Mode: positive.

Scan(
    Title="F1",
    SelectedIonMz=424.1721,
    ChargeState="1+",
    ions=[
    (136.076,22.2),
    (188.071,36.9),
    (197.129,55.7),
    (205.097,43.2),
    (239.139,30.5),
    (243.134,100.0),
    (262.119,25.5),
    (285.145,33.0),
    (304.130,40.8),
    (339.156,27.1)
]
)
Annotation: Ranked ion formulas (unconfirmed): C19H26N3O8+ (score 0.66, explains 96%). Top candidate: [M+H]+ of C19H25N3O8. Assuming C19H26N3O8+: main product ions: 339.156 C16H23N2O6+, 304.130 C15H18N3O4+, 285.145 C13H21N2O5+, 262.119 C13H16N3O3+, 243.134 C11H19N2O4+, 239.139 C12H19N2O3+, 205.097 C11H13N2O2+, 197.129 C10H17N2O2+, 188.071 C11H10NO2+, 136.076 C8H10NO+. Mass differences fit C6H10O5 to 262.119. It comes off at 119 s.

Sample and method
Organism: Lysinibacillus sp. BK089
MS platform: Q Exactive
Medium: R2A
Extract: methanol-water (1:1)
Method: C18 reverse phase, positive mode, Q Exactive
Material: culture supernatant
Strain: Lysinibacillus sp. BK089
Data set: Populus trees 153 microbial isolates
Keywords: Populus tree, Plant-microbiome
